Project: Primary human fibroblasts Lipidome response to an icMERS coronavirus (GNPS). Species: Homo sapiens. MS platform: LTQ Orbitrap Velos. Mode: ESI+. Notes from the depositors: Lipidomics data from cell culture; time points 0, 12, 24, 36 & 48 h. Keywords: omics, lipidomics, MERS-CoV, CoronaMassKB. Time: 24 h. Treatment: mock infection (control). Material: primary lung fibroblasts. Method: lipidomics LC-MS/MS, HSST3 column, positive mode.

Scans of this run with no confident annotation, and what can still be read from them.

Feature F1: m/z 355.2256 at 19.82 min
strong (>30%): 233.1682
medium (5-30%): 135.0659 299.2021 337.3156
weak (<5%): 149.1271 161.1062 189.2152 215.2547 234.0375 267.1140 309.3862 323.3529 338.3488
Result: Ion formula C23H31O3+; adduct and structure open. A better scan would help confirm this. Some main peaks are unassigned, so the spectrum may be mixed.

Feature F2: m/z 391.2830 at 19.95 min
strong (>30%): 109.1009 [C8H13+] 123.1165 [C9H15+] 149.0229 [C8H5O3+] 149.0593 [C9H9O2+] 391.2814 [C24H39O4+ precursor]
medium (5-30%): 95.0853 [C7H11+] 97.1008 [C7H13+] 107.0852 [C8H11+] 119.0849 [C9H11+] 121.1008 [C9H13+] 123.0803 [C8H11O+] 125.0957 [C8H13O+] 135.0800 [C9H11O+] 135.1169 [C10H15+] 137.0959 [C9H13O+] 137.1319 [C10H17+] 139.1114 [C9H15O+] 149.1320 [C11H17+] 151.1474 [C11H19+] 163.1474 [C12H19+] 165.1626 [C12H21+] 245.1497 289.1766 306.1809 [C18H26O4+•] 307.1854 333.2765 [C22H37O2+ loss of C2H2O2] 359.2539 373.3311
Result: Tentative composition C24H39O4+.

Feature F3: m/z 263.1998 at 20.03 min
strong (>30%): 263.1998 [C17H27O2+ precursor]
medium (5-30%): 123.1165 [C9H15+] 132.1380 135.0800 [C9H11O+] 149.0957 [C10H13O+] 151.0750 [C9H11O2+] 161.0957 [C11H13O+] 165.0906 [C10H13O2+ loss of C7H14] 175.1113 [C12H15O+ loss of C5H12O]
weak (<5%): 95.0854 [C7H11+] 97.1010 [C7H13+] 107.0489 [C7H7O+] 109.1009 [C8H13+] 119.0490 123.0802 133.0645 [C9H9O+] 137.0595 [C8H9O2+] 147.0800 [C10H11O+] 149.0593 [C9H9O2+] 163.1114 [C11H15O+] 179.1061 [C11H15O2+ loss of C6H12] 189.1268 [C13H17O+ loss of C4H10O] 203.1425 235.1685 245.1893 [C17H25O+ loss of H2O] 245.2257
Result: Likely formula C17H26O2 ([M+H]+, ion C17H27O2+).

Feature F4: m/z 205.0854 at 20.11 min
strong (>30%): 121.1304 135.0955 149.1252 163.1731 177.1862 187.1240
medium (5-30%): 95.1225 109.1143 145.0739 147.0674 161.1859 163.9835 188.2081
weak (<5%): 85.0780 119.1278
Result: Ion formula C12H13O3+; adduct and structure open. A better scan would help confirm this. Some main peaks are unassigned, so the spectrum may be mixed.

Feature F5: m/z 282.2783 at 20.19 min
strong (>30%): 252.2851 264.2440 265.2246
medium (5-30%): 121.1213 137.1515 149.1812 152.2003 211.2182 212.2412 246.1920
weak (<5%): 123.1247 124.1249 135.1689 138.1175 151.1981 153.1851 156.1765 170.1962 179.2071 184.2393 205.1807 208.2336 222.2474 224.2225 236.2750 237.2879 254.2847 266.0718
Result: Ion formula C18H36NO+; adduct and structure open. Some main peaks are unassigned, so the spectrum may be mixed.

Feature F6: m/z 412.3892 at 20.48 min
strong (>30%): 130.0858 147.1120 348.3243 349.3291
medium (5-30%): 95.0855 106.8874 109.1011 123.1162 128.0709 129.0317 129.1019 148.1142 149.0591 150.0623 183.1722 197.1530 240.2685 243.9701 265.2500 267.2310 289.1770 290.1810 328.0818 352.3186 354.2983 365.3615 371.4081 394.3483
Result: Low-mass fragments fit 147.1120 C6H15N2O2+, 129.1019 C6H13N2O+, 128.0709 C6H10NO2+, 123.1162 C9H15+, 109.1011 C8H13+, 95.0855 C7H11+. Candidate ion formulas, none certain: C24H50N3O2+ 0.09.

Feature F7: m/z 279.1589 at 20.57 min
strong (>30%): 149.0228 [C8H5O3+]
medium (5-30%): 95.0852 [C7H11+] 109.1009 [C8H13+] 121.1010 [C9H13+] 123.1163 [C9H15+] 135.1163 [C10H15+] 137.0957 [C9H13O+] 261.2207
weak (<5%): 97.1008 107.0852 [C8H11+] 111.0803 123.0801 125.0958 [C8H13O+] 133.1006 135.0798 137.1322 [C10H17+] 139.1114 149.1324 [C11H17+] 151.1477 153.1268 163.1473 [C12H19+] 165.1628 177.1269 177.1628 [C13H21+] 195.1370 233.2255 243.2107 261.1810
Result: Likely formula C16H22O4 ([M+H]+, ion C16H23O4+). Class: Benzene and substituted derivatives.
Candidates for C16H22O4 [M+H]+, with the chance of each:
  Dibutyl phthalate, CCCCOC(=O)c1ccccc1C(=O)OCCCC 0.20
  Diisobutyl phthalate, CC(C)COC(=O)c1ccccc1C(=O)OCC(C)C 0.11
  MEHP, CCCCC(CC)COC(=O)c1ccccc1C(=O)O 0.06
  Octyl hydrogen phthalate, CCCCCCCCOC(=O)c1ccccc1C(=O)O 0.04
  none of these 0.59

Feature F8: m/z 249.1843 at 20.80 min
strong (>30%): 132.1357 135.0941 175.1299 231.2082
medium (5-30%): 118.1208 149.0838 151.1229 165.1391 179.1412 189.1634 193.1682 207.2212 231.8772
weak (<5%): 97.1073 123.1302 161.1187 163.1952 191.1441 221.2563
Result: Ion formula C16H25O2+; adduct and structure open. A better scan would help confirm this. Some main peaks are unassigned, so the spectrum may be mixed.

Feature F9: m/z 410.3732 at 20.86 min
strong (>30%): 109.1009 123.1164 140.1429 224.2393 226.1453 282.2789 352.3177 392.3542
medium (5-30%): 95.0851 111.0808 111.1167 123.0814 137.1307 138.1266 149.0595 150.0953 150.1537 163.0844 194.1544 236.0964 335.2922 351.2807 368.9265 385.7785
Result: Low-mass fragments fit 140.1429 C9H18N+, 138.1266 C9H16N+, 123.1164 C9H15+, 111.1167 C8H15+, 111.0808 C7H11O+, 109.1009 C8H13+, 95.0851 C7H11+.

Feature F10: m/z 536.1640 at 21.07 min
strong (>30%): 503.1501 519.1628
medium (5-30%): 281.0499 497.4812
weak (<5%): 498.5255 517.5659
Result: Likely siloxane background ion. A better scan would help confirm this.

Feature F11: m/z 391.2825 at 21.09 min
strong (>30%): 95.0854 [C7H11+] 97.1010 [C7H13+] 109.1010 [C8H13+] 123.1164 [C9H15+] 137.1323 [C10H17+] 148.9899 149.0229 [C8H5O3+] 149.0595 [C9H9O2+] 151.1476 [C11H19+] 167.0004 307.1856 373.3103
medium (5-30%): 97.0647 [C6H9O+] 107.0854 [C8H11+] 111.1169 [C8H15+] 119.0853 [C9H11+] 121.1009 [C9H13+] 123.0803 [C8H11O+] 125.0955 [C8H13O+] 125.1323 [C9H17+] 127.1117 [C8H15O+] 137.0958 [C9H13O+] 149.1321 [C11H17+] 163.1474 [C12H19+] 165.1636 [C12H21+] 191.1791 [C14H23+] 279.1241 306.1806 [C18H26O4+•]
Result: Likely formula C24H38O4 ([M+H]+, ion C24H39O4+).

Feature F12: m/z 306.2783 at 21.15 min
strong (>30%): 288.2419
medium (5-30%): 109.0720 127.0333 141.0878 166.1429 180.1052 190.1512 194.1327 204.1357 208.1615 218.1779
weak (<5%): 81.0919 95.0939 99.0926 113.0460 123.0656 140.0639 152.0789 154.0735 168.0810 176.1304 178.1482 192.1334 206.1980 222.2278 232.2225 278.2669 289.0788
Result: Ion formula C20H36NO+; adduct and structure open. A better scan would help confirm this. Some main peaks are unassigned, so the spectrum may be mixed.

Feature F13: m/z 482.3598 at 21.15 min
strong (>30%): 104.1068 [C5H14NO+] 482.3588 [C24H53NO6P+ precursor]
medium (5-30%): 103.0389 [C4H7O3+] 133.0855 184.0729 [C5H15NO4P+]
weak (<5%): 124.9995 [C2H6O4P+] 177.1118 283.1743
Result: A weak lead: LPC O-16:0, C24H52NO6P, [M+H]+.

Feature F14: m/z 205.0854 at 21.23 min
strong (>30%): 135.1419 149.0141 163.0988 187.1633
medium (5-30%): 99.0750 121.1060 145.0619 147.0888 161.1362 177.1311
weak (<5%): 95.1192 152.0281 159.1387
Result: Ion formula C12H13O3+; adduct and structure open. A better scan would help confirm this. Some main peaks are unassigned, so the spectrum may be mixed.

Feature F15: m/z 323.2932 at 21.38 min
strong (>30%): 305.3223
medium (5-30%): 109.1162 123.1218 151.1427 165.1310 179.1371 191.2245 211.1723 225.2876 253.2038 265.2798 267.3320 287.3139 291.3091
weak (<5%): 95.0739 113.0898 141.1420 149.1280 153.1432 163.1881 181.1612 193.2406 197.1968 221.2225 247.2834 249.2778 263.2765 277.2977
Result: Ion formula C21H39O2+; adduct and structure open. A better scan would help confirm this. Some main peaks are unassigned, so the spectrum may be mixed.

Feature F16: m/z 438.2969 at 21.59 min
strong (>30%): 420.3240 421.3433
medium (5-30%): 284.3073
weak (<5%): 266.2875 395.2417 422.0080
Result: Ion formula C21H45NO6P+; adduct and structure open. A better scan would help confirm this. Some main peaks are unassigned, so the spectrum may be mixed.

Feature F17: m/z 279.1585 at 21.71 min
strong (>30%): 149.0228 [C8H5O3+]
medium (5-30%): 95.0853 [C7H11+] 109.1009 [C8H13+] 111.0804 [C7H11O+] 111.1166 [C8H15+] 121.1007 [C9H13+] 123.1164 [C9H15+] 135.0796 [C9H11O+] 135.1161 [C10H15+] 137.1321 [C10H17+] 139.1114 [C9H15O+] 149.1326 [C11H17+] 153.1268 [C10H17O+] 166.0944 243.2097 261.2208 261.2554
weak (<5%): 97.1012 [C7H13+] 107.0848 113.0951 123.0798 [C8H11O+] 137.0955 149.0956 151.1481 [C11H19+] 163.1483 [C12H19+] 177.1626 219.2110 233.2283
Result: Likely formula C16H22O4 ([M+H]+, ion C16H23O4+). Class: Benzene and substituted derivatives.
Candidates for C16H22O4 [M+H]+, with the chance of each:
  Dibutyl phthalate, CCCCOC(=O)c1ccccc1C(=O)OCCCC 0.20
  Diisobutyl phthalate, CC(C)COC(=O)c1ccccc1C(=O)OCC(C)C 0.11
  MEHP, CCCCC(CC)COC(=O)c1ccccc1C(=O)O 0.06
  Octyl hydrogen phthalate, CCCCCCCCOC(=O)c1ccccc1C(=O)O 0.04
  none of these 0.59

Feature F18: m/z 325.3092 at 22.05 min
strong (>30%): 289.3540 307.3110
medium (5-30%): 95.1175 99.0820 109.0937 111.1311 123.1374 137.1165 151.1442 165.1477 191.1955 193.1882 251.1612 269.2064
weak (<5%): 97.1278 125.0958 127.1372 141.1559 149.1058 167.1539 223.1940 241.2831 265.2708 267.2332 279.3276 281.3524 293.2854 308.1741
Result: Ion formula C21H41O2+; adduct and structure open. A better scan would help confirm this. Some main peaks are unassigned, so the spectrum may be mixed.

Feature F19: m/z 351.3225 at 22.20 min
strong (>30%): 127.0725 239.1975 [C11H23N6+] 351.3223 [C19H39N6+ precursor]
weak (<5%): 109.1012
Result: Likely formula C19H38N6 ([M+H]+, ion C19H39N6+).
Candidates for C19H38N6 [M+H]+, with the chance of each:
  CC(C)(C)CC(C)(C)Nc1nc(N)nc(NC(C)(C)CC(C)(C)C)n1 (in silico) 0.18
  none of these 0.82
